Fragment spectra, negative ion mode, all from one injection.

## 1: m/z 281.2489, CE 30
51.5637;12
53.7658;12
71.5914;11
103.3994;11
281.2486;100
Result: The ion is C18H33O2-. This scan alone may not settle the call. Eluted at 261 s.

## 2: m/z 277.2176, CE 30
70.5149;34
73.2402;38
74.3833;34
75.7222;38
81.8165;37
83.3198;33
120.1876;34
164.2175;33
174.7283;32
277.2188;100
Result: Best ion formula, uncertain: C18H29O2-. This scan alone may not settle the call. Much of the strong signal is not assigned to this ion. Eluted at 260 s.

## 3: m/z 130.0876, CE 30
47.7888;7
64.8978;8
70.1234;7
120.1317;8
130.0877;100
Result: The ion is C6H12NO2-. This scan alone may not settle the call. Eluted at 261 s.

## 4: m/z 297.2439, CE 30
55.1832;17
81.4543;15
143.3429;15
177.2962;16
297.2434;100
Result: Best ion formula, uncertain: C18H33O3-. This scan alone may not settle the call. Eluted at 262 s.

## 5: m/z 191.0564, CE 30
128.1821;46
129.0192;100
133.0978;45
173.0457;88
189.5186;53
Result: Neutral losses: H2O to 173.0457. Peaks explained: 173.0457 C7H9O5-, 129.0192 C5H5O4-. The ion is C7H11O6-. Eluted at 261 s.

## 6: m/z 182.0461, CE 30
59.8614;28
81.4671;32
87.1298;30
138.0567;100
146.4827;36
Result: Neutral losses: CO2 to 138.0567. The ion is C8H8NO4-. This scan alone may not settle the call. Much of the strong signal is not assigned to this ion. Eluted at 260 s.

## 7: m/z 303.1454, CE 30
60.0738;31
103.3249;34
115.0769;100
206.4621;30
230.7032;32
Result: Best ion formula, uncertain: C14H23O7-. This scan alone may not settle the call. Eluted at 261 s.

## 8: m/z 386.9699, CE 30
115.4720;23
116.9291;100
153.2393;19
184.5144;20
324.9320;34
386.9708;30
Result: Reads as inorganic or metal-containing ion. Eluted at 261 s.

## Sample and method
Source: Chryseobacterium timonianum
Mass spectrometer: Thermo Orbitrap Exploris 120
Preparation in this study: Milk culture extracted with methanol and methyl tert-butyl ether, filtered 0.22 um; reversed-phase UHPLC (HSS T3) on Orbitrap, full scan m/z 70-1050, positive and negative ESI; Compound Discoverer.
Strain: isolate G5
Group: psychrophile
Treatment: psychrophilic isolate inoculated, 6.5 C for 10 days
Material: sterilized milk culture
Method: negative ion mode
Data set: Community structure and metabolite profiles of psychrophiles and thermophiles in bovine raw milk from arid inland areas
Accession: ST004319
